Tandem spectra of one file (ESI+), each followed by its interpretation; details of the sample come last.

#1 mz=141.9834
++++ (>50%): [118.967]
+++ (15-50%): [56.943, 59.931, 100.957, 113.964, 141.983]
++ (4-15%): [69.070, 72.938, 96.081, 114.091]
Not annotated. It comes off at 2257 s.

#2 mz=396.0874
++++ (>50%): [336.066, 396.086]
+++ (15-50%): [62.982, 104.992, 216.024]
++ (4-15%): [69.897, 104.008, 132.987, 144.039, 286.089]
Ranked ion formulas (unconfirmed): C14H23NO8PS+ (59% of fragment height). Mass differences fit C2H4O2 to 336.066, C6H12O6 to 216.024. It comes off at 2249 s.

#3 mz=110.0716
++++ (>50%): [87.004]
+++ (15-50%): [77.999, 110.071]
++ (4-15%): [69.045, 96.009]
Best ion formula, uncertain: C5H8N3+. The call may need more than this one scan. Some main peaks are unassigned, so the spectrum may be mixed. It comes off at 2247 s.

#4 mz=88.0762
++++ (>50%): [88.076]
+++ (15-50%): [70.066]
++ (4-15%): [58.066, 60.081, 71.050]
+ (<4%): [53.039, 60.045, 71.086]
Likely formula C4H9NO ([M+H]+, ion C4H10NO+). It comes off at 2246 s.
Possible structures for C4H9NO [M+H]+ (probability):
2-methylazetidin-2-ol, CC1(O)CCN1 7%
3-aminobut-3-en-2-ol, C=C(N)C(C)O 5%
1-imino-2-methylpropan-2-ol, CC(C)(O)C=N 3%
not listed 85%
Annotated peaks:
m/z 88.076 C4H10NO+ precursor
m/z 71.050 C4H7O+ (NH3 lost)
m/z 70.066 C4H8N+ (H2O lost)
m/z 60.081 C3H10N+ (CO lost)
m/z 60.045 C2H6NO+ (C2H4 lost)
m/z 58.066 C3H8N+ (CH2O lost)
m/z 53.039 C4H5+ (H2O + NH3 lost)

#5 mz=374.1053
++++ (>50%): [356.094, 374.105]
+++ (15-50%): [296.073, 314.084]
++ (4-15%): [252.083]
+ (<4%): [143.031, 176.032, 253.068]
Likely formula C13H21NO10 ([M+Na]+, ion C13H21NNaO10+). It comes off at 2250 s.

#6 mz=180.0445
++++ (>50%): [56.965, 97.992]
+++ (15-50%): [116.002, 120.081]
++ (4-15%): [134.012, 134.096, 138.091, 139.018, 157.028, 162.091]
Reads as calcium adduct ion (CaC6H10N3O+). It comes off at 2266 s.

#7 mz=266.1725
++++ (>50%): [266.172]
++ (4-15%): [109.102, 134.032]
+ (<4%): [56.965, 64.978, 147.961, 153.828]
Composition C13H25NNaO3+; not identified further. Another ion of the same compound would help confirm this. It comes off at 2266 s.

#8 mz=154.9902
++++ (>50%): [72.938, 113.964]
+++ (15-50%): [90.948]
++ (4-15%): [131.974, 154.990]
Reads as inorganic or metal-containing ion. It comes off at 2263 s.

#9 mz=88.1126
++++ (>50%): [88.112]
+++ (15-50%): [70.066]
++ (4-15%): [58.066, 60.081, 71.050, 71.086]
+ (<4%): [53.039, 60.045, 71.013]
Likely formula C5H13N ([M+H]+, ion C5H14N+). It comes off at 2254 s.

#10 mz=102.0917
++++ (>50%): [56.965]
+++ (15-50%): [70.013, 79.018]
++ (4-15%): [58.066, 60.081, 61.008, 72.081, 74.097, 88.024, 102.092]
Fragments with one fitting formula: 74.097 C4H12N+, 72.081 C4H10N+. It comes off at 2265 s.

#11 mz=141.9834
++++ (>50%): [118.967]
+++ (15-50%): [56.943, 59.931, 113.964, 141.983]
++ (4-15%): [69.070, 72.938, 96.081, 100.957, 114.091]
Not annotated. It comes off at 2246 s.

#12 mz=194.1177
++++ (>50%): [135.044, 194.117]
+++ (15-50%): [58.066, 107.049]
[M]+ of C11H16NO2; best candidate, uncertain: (4-carboxyphenyl)methyl-trimethylazanium, C[N+](C)(C)Cc1ccc(C(=O)O)cc1. It comes off at 2249 s.
Possible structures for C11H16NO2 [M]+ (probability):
(4-carboxyphenyl)methyl-trimethylazanium, C[N+](C)(C)Cc1ccc(C(=O)O)cc1 58%
(3-carboxyphenyl)methyl-trimethylazanium, C[N+](C)(C)Cc1cccc(C(=O)O)c1 6%
not listed 36%
Annotated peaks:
m/z 194.117 C11H16NO2+ precursor
m/z 135.044 C8H7O2+ (C3H9N lost)
m/z 107.049 C7H7O+ (C4H9NO lost)
m/z 58.066 C3H8N+

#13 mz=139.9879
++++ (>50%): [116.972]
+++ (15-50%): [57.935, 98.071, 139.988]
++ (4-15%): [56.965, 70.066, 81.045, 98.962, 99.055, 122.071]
Unknown. It comes off at 2266 s.

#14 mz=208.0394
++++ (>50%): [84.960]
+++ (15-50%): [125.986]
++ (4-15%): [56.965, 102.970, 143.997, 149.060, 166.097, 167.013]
Reads as inorganic or metal-containing ion. It comes off at 2259 s.

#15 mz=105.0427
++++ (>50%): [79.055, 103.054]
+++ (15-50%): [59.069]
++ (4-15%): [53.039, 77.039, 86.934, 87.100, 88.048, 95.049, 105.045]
Unknown. It comes off at 2267 s.

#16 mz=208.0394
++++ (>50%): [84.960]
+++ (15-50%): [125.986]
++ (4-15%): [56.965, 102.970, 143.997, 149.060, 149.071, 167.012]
Reads as inorganic or metal-containing ion. It comes off at 2248 s.

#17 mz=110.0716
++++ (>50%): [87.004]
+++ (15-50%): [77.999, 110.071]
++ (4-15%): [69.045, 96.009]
Likely formula C5H7N3 ([M+H]+, ion C5H8N3+). Some main peaks are unassigned, so the spectrum may be mixed. It comes off at 2264 s.

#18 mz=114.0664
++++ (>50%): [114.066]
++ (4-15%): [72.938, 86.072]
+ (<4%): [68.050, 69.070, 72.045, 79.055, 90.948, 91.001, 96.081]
Composition C4H8N3O+; not identified further. A better scan would help confirm this. It comes off at 2251 s.

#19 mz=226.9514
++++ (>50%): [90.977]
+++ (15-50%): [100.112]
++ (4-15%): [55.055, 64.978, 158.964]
Reads as salt cluster ion (C3H3O6Na4+). It comes off at 2253 s.

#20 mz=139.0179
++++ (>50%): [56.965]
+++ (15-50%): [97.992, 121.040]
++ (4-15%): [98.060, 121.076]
Reads as calcium adduct ion (CaC4H7N2O+). A better scan would help confirm this. It comes off at 2265 s.

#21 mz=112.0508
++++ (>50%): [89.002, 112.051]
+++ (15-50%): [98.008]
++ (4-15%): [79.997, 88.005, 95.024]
Best ion formula, uncertain: C4H6N3O+. Some main peaks are unassigned, so the spectrum may be mixed. It comes off at 2247 s.

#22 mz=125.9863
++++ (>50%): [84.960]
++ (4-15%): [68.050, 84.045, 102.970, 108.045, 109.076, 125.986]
No annotation. It comes off at 2248 s.

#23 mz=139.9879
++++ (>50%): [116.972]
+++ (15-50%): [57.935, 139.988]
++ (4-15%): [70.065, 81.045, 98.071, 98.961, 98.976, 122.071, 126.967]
Unassigned. It comes off at 2255 s.

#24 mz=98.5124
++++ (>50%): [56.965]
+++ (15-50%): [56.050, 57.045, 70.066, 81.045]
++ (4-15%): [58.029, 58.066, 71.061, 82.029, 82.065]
Unknown. It comes off at 2263 s.

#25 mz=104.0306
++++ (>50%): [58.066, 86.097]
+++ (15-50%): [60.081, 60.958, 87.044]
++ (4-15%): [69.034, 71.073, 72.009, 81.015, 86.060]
No confident match or formula. It comes off at 2246 s.

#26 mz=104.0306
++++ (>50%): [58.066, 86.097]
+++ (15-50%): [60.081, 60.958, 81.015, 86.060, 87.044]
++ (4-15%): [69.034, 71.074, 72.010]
Not annotated. It comes off at 2268 s.

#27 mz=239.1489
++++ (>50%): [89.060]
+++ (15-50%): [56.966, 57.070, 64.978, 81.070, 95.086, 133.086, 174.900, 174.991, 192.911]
[M+H]+ of C10H22O6; best candidate, uncertain: pentaethylene glycol, OCCOCCOCCOCCOCCO. It comes off at 2261 s.
Possible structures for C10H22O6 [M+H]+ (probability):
pentaethylene glycol, OCCOCCOCCOCCOCCO 63%
not listed 37%
Annotated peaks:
m/z 133.086 C6H13O3+
m/z 95.086 C7H11+
m/z 89.060 C4H9O2+
m/z 81.070 C6H9+
m/z 57.070 C4H9+

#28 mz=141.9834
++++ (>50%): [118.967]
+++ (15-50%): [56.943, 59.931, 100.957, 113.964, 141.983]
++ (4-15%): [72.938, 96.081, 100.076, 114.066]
Not annotated. It comes off at 2268 s.

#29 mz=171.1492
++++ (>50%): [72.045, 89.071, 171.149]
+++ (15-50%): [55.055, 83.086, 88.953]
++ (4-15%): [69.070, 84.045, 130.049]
[M+H]+ of C9H18N2O; best candidate, uncertain: 3-Cyclohexyl-1,1-dimethylurea, CN(C)C(=O)NC1CCCCC1. It comes off at 2256 s.
Possible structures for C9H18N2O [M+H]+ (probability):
3-Cyclohexyl-1,1-dimethylurea, CN(C)C(=O)NC1CCCCC1 56%
not listed 44%
Annotated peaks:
m/z 171.149 C9H19N2O+ precursor
m/z 89.071 C3H9N2O+ (C6H10 lost)
m/z 84.045 C4H6NO+ (C5H13N lost)
m/z 83.086 C6H11+ (C3H8N2O lost)
m/z 72.045 C3H6NO+ (C6H13N lost)
m/z 69.070 C5H9+
m/z 55.055 C4H7+

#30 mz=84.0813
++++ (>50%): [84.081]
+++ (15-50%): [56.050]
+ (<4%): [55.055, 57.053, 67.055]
Mass differences fit C2H4 to 56.050. Fragments with one fitting formula: 67.055 C5H7+. It comes off at 2258 s.

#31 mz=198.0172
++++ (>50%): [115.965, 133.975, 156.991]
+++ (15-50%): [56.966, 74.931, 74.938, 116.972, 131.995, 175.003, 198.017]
Reads as inorganic or metal-containing ion. It comes off at 2246 s.

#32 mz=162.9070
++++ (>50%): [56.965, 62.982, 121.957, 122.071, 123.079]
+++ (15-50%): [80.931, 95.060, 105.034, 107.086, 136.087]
No confident match or formula. It comes off at 2260 s.

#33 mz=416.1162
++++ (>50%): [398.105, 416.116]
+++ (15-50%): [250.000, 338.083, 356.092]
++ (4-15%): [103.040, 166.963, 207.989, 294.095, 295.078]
Likely formula C15H23NO11 ([M+Na]+, ion C15H23NNaO11+). It comes off at 2266 s.
Possible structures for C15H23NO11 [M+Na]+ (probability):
CC(=O)NC1C(O)CC(O)(C(=O)O)OC1C(OC(C)=O)C(O)COC(C)=O 13%
CC(=O)NC1C(O)CC(O)(C(=O)O)OC1C(O)C(COC(C)=O)OC(C)=O 8%
CC(=O)NC(C(O)CC(=O)C(=O)O)C(O)C(OC(C)=O)C(O)COC(C)=O 4%
CC(=O)NC1C(OC(C)=O)CC(O)(C(=O)O)OC1C(O)C(O)COC(C)=O (in silico) 3%
not listed 72%
Annotated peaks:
m/z 416.116 C15H23NNaO11+ precursor
m/z 398.105 C15H21NNaO10+ (H2O lost)
m/z 295.078 C12H16NaO7+
m/z 294.095 C12H17NNaO6+
m/z 103.040 C4H7O3+

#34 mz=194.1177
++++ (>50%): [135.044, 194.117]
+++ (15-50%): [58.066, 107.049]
[M]+ of C11H16NO2; best candidate, uncertain: (4-carboxyphenyl)methyl-trimethylazanium, C[N+](C)(C)Cc1ccc(C(=O)O)cc1. It comes off at 2260 s.
Possible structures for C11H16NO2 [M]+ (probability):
(4-carboxyphenyl)methyl-trimethylazanium, C[N+](C)(C)Cc1ccc(C(=O)O)cc1 58%
(3-carboxyphenyl)methyl-trimethylazanium, C[N+](C)(C)Cc1cccc(C(=O)O)c1 6%
not listed 36%
Annotated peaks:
m/z 194.117 C11H16NO2+ precursor
m/z 135.044 C8H7O2+ (C3H9N lost)
m/z 107.049 C7H7O+ (C4H9NO lost)
m/z 58.066 C3H8N+

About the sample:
Mass spectrometer: Q Exactive Plus
Run type: blank
Method: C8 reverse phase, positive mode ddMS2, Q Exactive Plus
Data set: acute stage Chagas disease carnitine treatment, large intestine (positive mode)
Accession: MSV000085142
